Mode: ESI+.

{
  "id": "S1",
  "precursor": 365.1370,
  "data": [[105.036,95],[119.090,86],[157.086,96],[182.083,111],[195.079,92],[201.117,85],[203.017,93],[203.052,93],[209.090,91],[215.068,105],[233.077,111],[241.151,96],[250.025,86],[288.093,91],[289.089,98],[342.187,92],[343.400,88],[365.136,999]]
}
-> Best ion formula, uncertain: C20H22NaO5+. This ion alone may not settle the call. It comes off at 47 s.

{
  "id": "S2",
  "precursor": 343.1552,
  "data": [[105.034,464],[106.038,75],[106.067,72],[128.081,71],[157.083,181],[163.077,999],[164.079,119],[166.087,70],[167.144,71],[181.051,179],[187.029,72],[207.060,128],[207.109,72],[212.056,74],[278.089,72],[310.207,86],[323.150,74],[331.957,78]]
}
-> Ion formula C20H23O5+; adduct and structure open. It comes off at 49 s.

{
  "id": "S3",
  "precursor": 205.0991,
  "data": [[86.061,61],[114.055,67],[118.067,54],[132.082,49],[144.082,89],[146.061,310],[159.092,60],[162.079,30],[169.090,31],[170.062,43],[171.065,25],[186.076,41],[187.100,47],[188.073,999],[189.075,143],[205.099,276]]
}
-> Neutral losses: NH3 to 188.073. By mass alone: 114.055 C5H8NO2+. Formula: undetermined. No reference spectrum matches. It comes off at 54 s.

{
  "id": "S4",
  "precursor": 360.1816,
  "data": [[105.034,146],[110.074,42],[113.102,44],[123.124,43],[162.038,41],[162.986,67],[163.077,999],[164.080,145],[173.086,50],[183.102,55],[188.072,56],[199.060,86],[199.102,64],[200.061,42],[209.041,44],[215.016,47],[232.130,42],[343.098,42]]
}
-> Best ion formula, uncertain: C20H26NO5+. It comes off at 56 s.

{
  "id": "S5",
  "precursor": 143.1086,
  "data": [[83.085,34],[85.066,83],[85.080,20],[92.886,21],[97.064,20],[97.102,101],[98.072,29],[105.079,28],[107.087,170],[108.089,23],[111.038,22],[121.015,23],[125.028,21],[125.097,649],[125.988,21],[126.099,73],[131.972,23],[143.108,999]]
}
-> Neutral losses: H2O to 125.097, 2 H2O to 107.087, CH2O2 to 97.102. Formula: undetermined. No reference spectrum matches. It comes off at 57 s.

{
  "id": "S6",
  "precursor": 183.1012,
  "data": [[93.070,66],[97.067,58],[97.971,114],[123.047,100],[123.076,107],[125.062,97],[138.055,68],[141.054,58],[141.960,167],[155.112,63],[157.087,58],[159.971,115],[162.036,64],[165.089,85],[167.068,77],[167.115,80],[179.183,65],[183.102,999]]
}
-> Best ion formula, uncertain: C10H15O3+. It comes off at 57 s.

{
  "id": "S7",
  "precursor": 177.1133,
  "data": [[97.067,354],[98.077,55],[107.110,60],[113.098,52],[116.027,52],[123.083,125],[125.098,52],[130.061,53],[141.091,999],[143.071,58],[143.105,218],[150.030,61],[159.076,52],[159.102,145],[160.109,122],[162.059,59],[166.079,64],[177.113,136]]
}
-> Likely formula C8H16O4 ([M+H]+, ion C8H17O4+). This scan alone may not settle the call. It comes off at 57 s.
Peak formulas, by exact mass: 141.091 C8H13O2+; 159.102 C8H15O3+; 177.113 precursor

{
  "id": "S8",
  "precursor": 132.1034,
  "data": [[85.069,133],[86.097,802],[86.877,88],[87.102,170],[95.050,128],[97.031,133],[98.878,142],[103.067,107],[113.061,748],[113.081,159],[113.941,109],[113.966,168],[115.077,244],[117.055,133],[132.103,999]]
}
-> Neutral losses: NH3 to 115.077, CH2O2 to 86.097. Formula: undetermined. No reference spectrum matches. It comes off at 58 s.

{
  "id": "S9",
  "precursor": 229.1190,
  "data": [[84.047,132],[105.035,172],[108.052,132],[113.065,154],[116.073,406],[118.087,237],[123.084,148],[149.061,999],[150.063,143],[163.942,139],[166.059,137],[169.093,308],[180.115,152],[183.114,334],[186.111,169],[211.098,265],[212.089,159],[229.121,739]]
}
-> Neutral losses: HNCO to 186.111. Formula: undetermined. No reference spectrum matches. It comes off at 59 s.

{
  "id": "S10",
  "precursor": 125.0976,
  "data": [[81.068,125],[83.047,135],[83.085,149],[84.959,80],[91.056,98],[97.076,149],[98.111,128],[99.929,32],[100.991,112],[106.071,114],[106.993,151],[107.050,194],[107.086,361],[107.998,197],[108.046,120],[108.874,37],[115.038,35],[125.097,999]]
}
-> Neutral losses: H2O to 107.086, C2H2O to 83.085. By mass alone: 83.085 C6H11+. Formula: undetermined. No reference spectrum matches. It comes off at 60 s.

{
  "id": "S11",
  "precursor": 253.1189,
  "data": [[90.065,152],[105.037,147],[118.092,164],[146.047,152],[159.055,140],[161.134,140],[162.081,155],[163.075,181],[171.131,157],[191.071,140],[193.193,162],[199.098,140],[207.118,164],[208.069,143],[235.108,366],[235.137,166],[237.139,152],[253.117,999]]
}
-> Best ion formula, uncertain: C12H17N2O4+. Much of the strong signal is not assigned to this ion. It comes off at 61 s.

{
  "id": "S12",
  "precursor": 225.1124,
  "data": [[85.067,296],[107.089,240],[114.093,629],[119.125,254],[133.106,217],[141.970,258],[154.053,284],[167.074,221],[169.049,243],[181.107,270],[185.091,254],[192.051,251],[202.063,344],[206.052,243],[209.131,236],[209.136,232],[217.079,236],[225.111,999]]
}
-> Best ion formula, uncertain: C12H17O4+. The call may need more than this one scan. Much of the strong signal is not assigned to this ion. It comes off at 62 s.

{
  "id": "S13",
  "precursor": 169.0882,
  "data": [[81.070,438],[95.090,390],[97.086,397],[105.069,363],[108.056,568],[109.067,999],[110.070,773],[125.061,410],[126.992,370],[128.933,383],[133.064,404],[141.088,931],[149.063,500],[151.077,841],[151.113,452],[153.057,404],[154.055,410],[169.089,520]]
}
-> Neutral losses: H2O to 151.077, C2H4O2 to 109.067. By mass alone: 81.070 C6H9+. Formula: undetermined. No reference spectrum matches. It comes off at 62 s.

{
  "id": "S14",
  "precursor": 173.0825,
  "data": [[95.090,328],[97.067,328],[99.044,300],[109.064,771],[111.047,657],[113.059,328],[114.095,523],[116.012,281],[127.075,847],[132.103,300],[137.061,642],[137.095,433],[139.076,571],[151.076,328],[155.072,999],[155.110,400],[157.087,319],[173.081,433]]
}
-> Neutral losses: H2O to 155.072, 2 H2O to 137.061. By mass alone: 99.044 C5H7O2+. Formula: undetermined. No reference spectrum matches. It comes off at 66 s.

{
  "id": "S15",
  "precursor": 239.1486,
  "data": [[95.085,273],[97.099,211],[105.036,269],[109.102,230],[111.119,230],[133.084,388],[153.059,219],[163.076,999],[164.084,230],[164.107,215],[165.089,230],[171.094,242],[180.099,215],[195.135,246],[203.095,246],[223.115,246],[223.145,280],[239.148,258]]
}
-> Formula: undetermined. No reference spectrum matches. It comes off at 67 s.

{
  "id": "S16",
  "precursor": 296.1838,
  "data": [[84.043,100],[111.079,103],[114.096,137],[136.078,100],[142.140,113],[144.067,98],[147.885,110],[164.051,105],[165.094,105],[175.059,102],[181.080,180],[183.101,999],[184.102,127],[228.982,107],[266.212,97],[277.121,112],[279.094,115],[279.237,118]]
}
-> Best ion formula, uncertain: C14H27NNaO4+. This scan alone may not settle the call. Much of the strong signal is not assigned to this ion. It comes off at 69 s.

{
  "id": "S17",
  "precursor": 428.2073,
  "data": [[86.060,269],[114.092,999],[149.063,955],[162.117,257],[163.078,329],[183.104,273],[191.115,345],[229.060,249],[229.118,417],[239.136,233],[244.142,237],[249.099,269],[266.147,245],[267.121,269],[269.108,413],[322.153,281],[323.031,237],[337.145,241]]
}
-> Best ion formula, uncertain: C24H30NO6+. This scan alone may not settle the call. It comes off at 69 s.

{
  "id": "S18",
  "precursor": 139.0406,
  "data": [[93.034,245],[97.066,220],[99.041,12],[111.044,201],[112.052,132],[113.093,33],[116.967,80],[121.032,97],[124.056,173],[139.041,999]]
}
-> Neutral losses: CO to 111.044, CH2O2 to 93.034. By mass alone: 111.044 C6H7O2+, 93.034 C6H5O+. Formula: undetermined. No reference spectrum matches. It comes off at 70 s.

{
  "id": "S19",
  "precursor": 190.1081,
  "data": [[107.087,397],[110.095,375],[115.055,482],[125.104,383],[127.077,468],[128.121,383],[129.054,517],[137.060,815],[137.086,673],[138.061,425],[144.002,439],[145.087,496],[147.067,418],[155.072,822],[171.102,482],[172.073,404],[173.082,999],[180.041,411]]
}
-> Best ion formula, uncertain: C8H16NO4+. Much of the strong signal is not assigned to this ion. It comes off at 72 s.

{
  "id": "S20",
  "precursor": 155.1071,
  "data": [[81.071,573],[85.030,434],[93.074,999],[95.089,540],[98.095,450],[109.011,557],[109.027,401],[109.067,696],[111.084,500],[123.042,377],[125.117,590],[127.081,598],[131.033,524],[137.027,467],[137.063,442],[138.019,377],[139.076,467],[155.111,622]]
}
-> Best ion formula, uncertain: C9H15O2+. Much of the strong signal is not assigned to this ion. It comes off at 73 s.

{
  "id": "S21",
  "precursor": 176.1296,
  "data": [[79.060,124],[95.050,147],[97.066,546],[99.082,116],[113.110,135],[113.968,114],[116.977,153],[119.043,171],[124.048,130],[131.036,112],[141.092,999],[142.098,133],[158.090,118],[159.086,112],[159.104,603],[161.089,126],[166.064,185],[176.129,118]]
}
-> Neutral losses: H2O + NH3 to 141.092. Formula: undetermined. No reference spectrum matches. It comes off at 78 s.

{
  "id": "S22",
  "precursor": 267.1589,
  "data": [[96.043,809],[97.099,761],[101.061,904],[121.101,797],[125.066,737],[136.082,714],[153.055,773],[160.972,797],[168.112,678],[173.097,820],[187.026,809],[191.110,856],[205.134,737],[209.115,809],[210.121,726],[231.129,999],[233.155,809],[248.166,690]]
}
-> Best ion formula, uncertain: C15H23O4+. Much of the strong signal is not assigned to this ion. It comes off at 79 s.

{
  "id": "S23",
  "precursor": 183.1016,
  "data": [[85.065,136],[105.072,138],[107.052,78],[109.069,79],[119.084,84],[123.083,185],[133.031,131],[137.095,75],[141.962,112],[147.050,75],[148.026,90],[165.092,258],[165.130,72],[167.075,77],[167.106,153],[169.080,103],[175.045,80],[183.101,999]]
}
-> Ion formula C10H15O3+; adduct and structure open. It comes off at 82 s.

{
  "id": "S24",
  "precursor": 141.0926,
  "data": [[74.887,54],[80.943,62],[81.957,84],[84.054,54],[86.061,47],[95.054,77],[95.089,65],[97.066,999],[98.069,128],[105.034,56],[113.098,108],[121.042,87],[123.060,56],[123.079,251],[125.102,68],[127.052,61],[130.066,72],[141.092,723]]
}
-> Neutral losses: CO to 113.098. Formula: undetermined. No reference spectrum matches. It comes off at 83 s.

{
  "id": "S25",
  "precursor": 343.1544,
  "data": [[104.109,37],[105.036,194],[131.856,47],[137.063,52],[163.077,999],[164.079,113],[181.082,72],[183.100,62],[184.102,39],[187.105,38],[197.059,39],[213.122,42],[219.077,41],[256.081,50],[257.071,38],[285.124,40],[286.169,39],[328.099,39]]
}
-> Ion formula C20H23O5+; adduct and structure open. Much of the strong signal is not assigned to this ion. It comes off at 86 s.

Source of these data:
Organism or sample type: Homo sapiens
MS platform: maXis
Study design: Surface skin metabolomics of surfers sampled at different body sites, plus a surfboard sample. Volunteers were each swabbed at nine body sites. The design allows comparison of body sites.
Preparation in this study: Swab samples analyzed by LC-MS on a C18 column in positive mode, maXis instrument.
Method: C18 column, positive mode, maXis
Material: skin swab, head
Data set: Surferbiome London
